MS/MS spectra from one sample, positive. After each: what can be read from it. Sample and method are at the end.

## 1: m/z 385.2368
BIG PEAKS (above 40% of base peak) | 385.2390 [precursor]
MID-SIZE PEAKS (10-40%) | 367.2318 [C24H31O3+ (loss of H2O)]
SMALL PEAKS (below 10%) | 173.0961 [C12H13O+], 353.2431, 209.1277, 193.1024 [C15H13+ (loss of C9H20O4)], 371.2649, 383.2729, 155.0818, 135.1181 [C10H15+], 207.1189 [C16H15+ (loss of C8H18O4)], 383.1719, 301.2214, 225.1621, 145.1035 [C11H13+], 369.2513, 187.1129 [C13H15O+ (loss of C11H18O3)], 289.1943 [C22H25+ (loss of C2H8O4)], 311.2209, 308.1720, 197.1315 [C15H17+ (loss of C9H16O4)], 195.1154 [C15H15+ (loss of C9H18O4)], 323.1965, 171.0835, 159.1183 [C12H15+], 161.1317 [C12H17+], 245.1565 [C16H21O2+ (loss of C8H12O2)], 222.1832
Interpretation: Tentative composition C24H33O4+. This scan alone may not settle the call. (p = 0.78). It comes off at 5.5 min.
Candidates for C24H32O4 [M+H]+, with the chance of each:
- CC12CCC(=O)CC1(O)C1CC1C1C2CCC2(C)C1C1CC1C21CCC(=O)O1: 0.14
- Megestrol acetate, CC(=O)OC1(C(C)=O)CCC2C3C=C(C)C4=CC(=O)CCC4(C)C3CCC21C: 0.05
- CC12CCC(O)C=C1CC(C=O)C1C2=CCC2(C)C1C1CC1C21CCC(O)O1: 0.03
- CCC12CCC3C4CCC(=O)C=C4C(CO)CC3C1C1CC1C21CCC(=O)O1: 0.03
- other: 0.75

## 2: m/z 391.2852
BIG PEAKS (above 40% of base peak) | 373.2748 [C24H37O3+ (loss of H2O)], 355.2646 [C24H35O2+ (loss of 2 H2O)]
MID-SIZE PEAKS (10-40%) | 371.2599, 356.2672, 374.2792, 391.2845 [precursor], 161.1324 [C12H17+], 353.2505, 389.2706
SMALL PEAKS (below 10%) | 372.2624, 159.1175 [C12H15+], 147.1177 [C11H15+], 337.2525 [C24H33O+ (loss of 3 H2O)], 231.1762 [C16H23O+ (loss of C8H16O3)], 207.1400 [C13H19O2+ (loss of C11H20O2)], 133.1020 [C10H13+], 145.1015 [C11H13+], 247.1707 [C16H23O2+ (loss of C8H16O2)], 354.2533, 121.1012 [C9H13+], 119.0857 [C9H11+], 171.1170 [C13H15+], 173.1324, 357.2725, 213.1658, 185.1345, 245.1557, 175.1494
Interpretation: [M+H-H2O]+ of C24H40O5; a weak lead is cholic acid, CC(CCC(=O)O)C1CCC2C3C(O)CC4CC(O)CCC4(C)C3CC(O)C12C or something close to it. (p = 0.60). It comes off at 5.6 min.
Candidates, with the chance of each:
- 3beta-Hydroxy-11-oxo-5beta-cholan-24-oic Acid, CC(CCC(=O)O)C1CCC2C3CCC4CC(O)CCC4(C)C3C(=O)CC12C as [M+H]+: 0.06
- cholic acid, CC(CCC(=O)O)C1CCC2C3C(O)CC4CC(O)CCC4(C)C3CC(O)C12C as [M+H-H2O]+: 0.04
- 3a,7k-chenodeoxy-cholic-acid, CC(CCC(=O)O)C1CCC2C3C(=O)CC4CC(O)CCC4(C)C3CCC12C as [M+H]+: 0.04
- other: 0.86

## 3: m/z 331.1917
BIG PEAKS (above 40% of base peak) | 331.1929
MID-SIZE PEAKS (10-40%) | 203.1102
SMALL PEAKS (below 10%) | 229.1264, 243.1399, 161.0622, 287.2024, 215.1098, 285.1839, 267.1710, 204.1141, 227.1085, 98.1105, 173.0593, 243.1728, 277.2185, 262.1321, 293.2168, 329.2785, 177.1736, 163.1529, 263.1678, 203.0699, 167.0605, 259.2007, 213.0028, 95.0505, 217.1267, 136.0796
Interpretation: Tentative composition C20H27O4+. It comes off at 5.5 min.

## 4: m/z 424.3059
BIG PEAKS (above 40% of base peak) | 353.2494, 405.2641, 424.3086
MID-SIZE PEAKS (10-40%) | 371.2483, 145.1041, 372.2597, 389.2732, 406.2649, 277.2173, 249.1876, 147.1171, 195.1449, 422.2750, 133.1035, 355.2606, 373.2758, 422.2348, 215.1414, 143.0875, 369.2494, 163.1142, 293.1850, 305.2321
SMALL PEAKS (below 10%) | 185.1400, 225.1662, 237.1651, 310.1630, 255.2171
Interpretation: Tentative composition C24H42NO5+. It comes off at 5.5 min.

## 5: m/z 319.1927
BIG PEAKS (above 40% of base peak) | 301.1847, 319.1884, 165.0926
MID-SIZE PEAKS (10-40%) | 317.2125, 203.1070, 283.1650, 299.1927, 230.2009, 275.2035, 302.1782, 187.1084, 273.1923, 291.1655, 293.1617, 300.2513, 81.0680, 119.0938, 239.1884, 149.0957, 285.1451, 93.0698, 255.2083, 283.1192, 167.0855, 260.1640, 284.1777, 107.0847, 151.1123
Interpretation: Tentative composition C19H27O4+. This scan alone may not settle the call. It comes off at 5.6 min.

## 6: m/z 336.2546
BIG PEAKS (above 40% of base peak) | 336.2544 [precursor]
MID-SIZE PEAKS (10-40%) | 290.2134 [C18H28NO2+ (loss of C2H6O)]
SMALL PEAKS (below 10%) | 318.2065, 151.1124 [C10H15O+ (loss of C10H19NO2)], 291.2154, 262.2182 [C17H28NO+ (loss of C3H6O2)], 179.1326, 308.2262 [C18H30NO3+ (loss of C2H4)], 290.1753, 192.1393 [C12H18NO+ (loss of C8H16O2)], 317.1835, 261.1512, 299.2422, 312.6664, 273.1821, 292.2290 [C18H30NO2+ (loss of C2H4O)], 314.1654, 319.2261 [C20H31O3+ (loss of NH3)], 334.2351, 153.0235, 317.2110, 239.1755, 331.2127, 292.1998, 334.2891, 165.1197, 334.2070, 201.1329
Interpretation: Tentative composition C20H34NO3+. (p = 0.61). It comes off at 5.4 min.
Candidates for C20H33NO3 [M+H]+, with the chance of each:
- ethyl 4-(11-hydroxyundecylamino)benzoate, CCOC(=O)c1ccc(NCCCCCCCCCCCO)cc1: 0.06
- CCOC(=O)CC1(CN2CC3(CCCCC3)CC2=O)CCCCC1 (in silico): 0.04
- other: 0.90

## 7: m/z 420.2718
BIG PEAKS (above 40% of base peak) | 353.2502, 405.2683, 151.1123 [C10H15O+]
MID-SIZE PEAKS (10-40%) | 165.0934 [C10H13O2+], 371.2638, 255.1606 [C14H23O4+ (loss of C10H15NO)], 323.2639, 207.1052, 185.1381, 389.2760, 403.2540 [C24H35O5+ (loss of NH3)], 378.2697 [C22H36NO4+ (loss of C2H2O)], 237.1503 [C14H21O3+ (loss of C10H17NO2)], 351.2325, 333.2262, 406.2620 [C23H36NO5+ (loss of CH2)], 133.1018 [C10H13+], 173.0971 [C12H13O+], 402.2693 [C24H36NO4+ (loss of H2O)], 387.2483, 130.0664 [C9H8N+], 163.1500 [C12H19+], 197.1320 [C15H17+], 263.2428, 181.0987, 208.1333 [C12H18NO2+], 141.0919 [C8H13O2+], 177.1306
Interpretation: Tentative composition C24H38NO5+. This scan alone may not settle the call. (p = 0.73). It comes off at 5.5 min.

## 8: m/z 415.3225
BIG PEAKS (above 40% of base peak) | 397.3085 [C27H41O2+ (loss of H2O)], 415.3244 [precursor], 398.3165, 355.2666 [C24H35O2+ (loss of C3H8O)], 357.2833 [C24H37O2+ (loss of C3H6O)]
MID-SIZE PEAKS (10-40%) | 187.1530, 413.3132, 173.1382, 81.0684 [C6H9+], 373.2780 [C24H37O3+ (loss of C3H6)], 199.1506 [C15H19+], 159.1195 [C12H15+], 413.2410, 395.3017, 145.1030 [C11H13+], 352.2467, 252.1939, 353.2449, 109.1012 [C8H13+], 269.1752, 157.1022 [C12H13+], 191.1485, 91.0531 [C7H7+], 95.0859 [C7H11+], 105.0678, 123.1167 [C9H15+], 397.2637
SMALL PEAKS (below 10%) | 79.0504
Interpretation: Tentative composition C27H43O3+. (p = 0.80). It comes off at 5.8 min.

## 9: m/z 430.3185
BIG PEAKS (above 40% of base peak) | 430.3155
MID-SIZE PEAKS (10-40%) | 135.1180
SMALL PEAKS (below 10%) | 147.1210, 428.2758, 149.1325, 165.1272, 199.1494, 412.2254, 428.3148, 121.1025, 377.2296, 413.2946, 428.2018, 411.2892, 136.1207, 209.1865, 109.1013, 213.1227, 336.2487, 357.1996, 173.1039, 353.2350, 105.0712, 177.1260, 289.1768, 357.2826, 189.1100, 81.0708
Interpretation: The ion is C23H44NO6+. This scan alone may not settle the call. It comes off at 5.5 min.

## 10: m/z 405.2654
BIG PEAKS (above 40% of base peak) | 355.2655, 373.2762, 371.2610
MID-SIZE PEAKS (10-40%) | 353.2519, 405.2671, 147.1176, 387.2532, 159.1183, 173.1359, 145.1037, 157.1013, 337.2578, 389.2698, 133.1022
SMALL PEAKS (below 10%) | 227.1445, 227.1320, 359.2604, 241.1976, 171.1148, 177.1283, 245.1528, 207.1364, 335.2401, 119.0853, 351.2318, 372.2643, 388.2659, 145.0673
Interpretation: The ion is C24H37O5+. It comes off at 5.5 min.

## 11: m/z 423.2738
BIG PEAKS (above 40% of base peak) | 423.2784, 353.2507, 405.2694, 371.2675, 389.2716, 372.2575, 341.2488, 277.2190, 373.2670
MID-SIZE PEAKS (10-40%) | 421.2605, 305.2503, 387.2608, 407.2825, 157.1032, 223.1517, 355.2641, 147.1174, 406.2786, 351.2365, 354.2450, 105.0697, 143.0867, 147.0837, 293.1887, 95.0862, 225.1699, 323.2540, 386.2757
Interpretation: Tentative composition C24H39O6+. This scan alone may not settle the call. It comes off at 5.5 min.

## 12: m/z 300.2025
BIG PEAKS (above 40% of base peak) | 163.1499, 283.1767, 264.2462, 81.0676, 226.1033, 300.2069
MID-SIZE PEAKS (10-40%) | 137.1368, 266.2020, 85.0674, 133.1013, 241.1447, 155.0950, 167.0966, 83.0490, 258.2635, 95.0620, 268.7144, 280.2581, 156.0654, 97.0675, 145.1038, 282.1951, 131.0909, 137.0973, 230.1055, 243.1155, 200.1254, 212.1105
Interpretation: Tentative composition C16H30NO2S+. This scan alone may not settle the call. It comes off at 5.6 min.

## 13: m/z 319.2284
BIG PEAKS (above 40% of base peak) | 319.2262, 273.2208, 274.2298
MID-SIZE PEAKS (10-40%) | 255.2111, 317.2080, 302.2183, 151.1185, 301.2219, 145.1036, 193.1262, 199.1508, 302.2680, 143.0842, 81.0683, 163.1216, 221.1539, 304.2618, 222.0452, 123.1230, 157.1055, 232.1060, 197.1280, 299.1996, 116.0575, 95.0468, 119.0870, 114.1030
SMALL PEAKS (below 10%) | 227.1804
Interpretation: The ion is C20H31O3+. It comes off at 5.8 min.

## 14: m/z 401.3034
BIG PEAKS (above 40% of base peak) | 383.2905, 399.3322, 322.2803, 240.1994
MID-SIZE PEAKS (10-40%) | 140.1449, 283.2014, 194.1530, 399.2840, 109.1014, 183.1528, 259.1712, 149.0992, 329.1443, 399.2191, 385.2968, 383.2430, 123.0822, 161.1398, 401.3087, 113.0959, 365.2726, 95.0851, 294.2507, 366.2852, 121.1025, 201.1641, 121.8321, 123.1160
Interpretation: Tentative composition C26H41O3+. Much of the strong signal is not assigned to this ion. It comes off at 5.8 min.

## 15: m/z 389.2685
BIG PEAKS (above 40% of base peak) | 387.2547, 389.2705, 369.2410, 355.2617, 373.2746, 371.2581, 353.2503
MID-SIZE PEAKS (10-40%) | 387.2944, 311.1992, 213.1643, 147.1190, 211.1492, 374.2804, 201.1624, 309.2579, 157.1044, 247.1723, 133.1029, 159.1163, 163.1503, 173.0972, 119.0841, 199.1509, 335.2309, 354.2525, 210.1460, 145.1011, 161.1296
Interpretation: Tentative composition C24H37O4+. It comes off at 5.9 min.

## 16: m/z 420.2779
BIG PEAKS (above 40% of base peak) | 420.2783 [precursor]
MID-SIZE PEAKS (10-40%) | 402.2726 [C21H40NO4S+ (loss of H2O)], 305.2489, 135.1197, 403.2531 [C21H39O5S+ (loss of NH3)], 263.2279
SMALL PEAKS (below 10%) | 297.2274 [C18H33OS+ (loss of C3H9NO4)], 217.1471, 157.0904, 83.0806, 229.1140, 109.1011 [C8H13+], 133.0989, 165.1268 [C11H17O+], 125.0971 [C8H13O+], 225.1848 [C14H25O2+ (loss of C7H17NO3S)], 418.2861, 207.1758 [C14H23O+], 131.0840, 418.1922, 331.2336 [C18H35O3S+ (loss of C3H7NO2)], 99.0778, 189.1159, 150.1000, 287.1278, 339.2415, 84.0834, 295.2295 [C18H31O3+ (loss of C3H11NO2S)]
Interpretation: Ion C21H42NO5S+, likely [M+H]+ of C21H41NO5S; structure open. This scan alone may not settle the call. (p = 0.83). It comes off at 5.8 min.

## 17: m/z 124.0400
BIG PEAKS (above 40% of base peak) | 124.0399 [precursor]
SMALL PEAKS (below 10%) | 80.0504 [C5H6N+ (loss of CO2)], 96.0463 [C5H6NO+ (loss of CO)], 83.0463, 95.0872
Interpretation: [M+H]+ of C6H5NO2; a weak lead is nicotinic acid, O=C(O)c1cccnc1 or something close to it. (p = 0.61). It comes off at 5.9 min.
Candidates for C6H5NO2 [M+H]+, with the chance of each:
- nicotinic acid, O=C(O)c1cccnc1: 0.48
- Isonicotinic acid, O=C(O)c1ccncc1: 0.07
- other: 0.45

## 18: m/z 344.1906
BIG PEAKS (above 40% of base peak) | 344.1921 [precursor], 239.1481 [C14H23OS+ (loss of C3H7NO3)], 222.1869 [C14H24NO+ (loss of C3H6O3S)], 223.1702 [C14H23O2+ (loss of C3H7NO2S)]
MID-SIZE PEAKS (10-40%) | 326.1832 [C17H28NO3S+ (loss of H2O)], 155.1465, 240.1979 [C14H26NO2+ (loss of C3H4O2S)], 139.0229 [C7H7OS+], 327.1652 [C17H27O4S+ (loss of NH3)], 284.1663 [C15H26NO2S+ (loss of C2H4O2)]
SMALL PEAKS (below 10%) | 255.1435 [C14H23O2S+ (loss of C3H7NO2)], 124.1184, 135.1152, 123.1155, 342.2144, 154.0366, 251.1563, 137.0947, 329.1969, 171.1225 [C10H19S+ (loss of C7H11NO4)], 222.1597, 224.1688, 95.0873 [C7H11+], 147.1180 [C11H15+ (loss of C6H15NO4S)], 229.1946, 76.0188, 177.1281 [C12H17O+ (loss of C5H13NO3S)], 198.1617
Interpretation: Ion C17H30NO4S+, likely [M+H]+ of C17H29NO4S; structure open. This scan alone may not settle the call. (p = 0.76). It comes off at 5.5 min.

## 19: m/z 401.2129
BIG PEAKS (above 40% of base peak) | 308.1698 [C17H26NO2S+ (loss of C2H7NO3)], 401.2140 [precursor], 383.1991 [C19H31N2O4S+ (loss of H2O)], 222.1874 [C14H24NO+ (loss of C5H9NO4S)]
MID-SIZE PEAKS (10-40%) | 280.1764 [C16H26NOS+ (loss of C3H7NO4)], 309.1720, 145.0618 [C5H9N2O3+], 179.0506, 262.1832, 239.1487 [C14H23OS+ (loss of C5H10N2O4)], 384.2048, 155.1421 [C10H19O+], 399.2807, 245.1394, 223.1741, 263.1490 [C16H23OS+ (loss of C3H10N2O4)]
SMALL PEAKS (below 10%) | 367.1799, 81.0697 [C6H9+], 162.0229 [C5H8NO3S+], 187.1488 [C14H19+], 385.1947, 154.0338 [C7H8NOS+], 281.1815, 366.1832, 298.1816, 301.2192 [C17H33O2S+ (loss of C2N2O3)], 134.0644 [C5H12NOS+], 310.1622
Interpretation: Ion C19H33N2O5S+, likely [M+H]+ of C19H32N2O5S; structure open. (p = 0.79). It comes off at 5.4 min.

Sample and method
Species: Mus musculus
Mass spectrometer: maXis
Preparation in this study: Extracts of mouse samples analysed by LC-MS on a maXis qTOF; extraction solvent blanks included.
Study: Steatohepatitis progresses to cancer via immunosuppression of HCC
Tags: HCC, NAFLD, NASH
MassIVE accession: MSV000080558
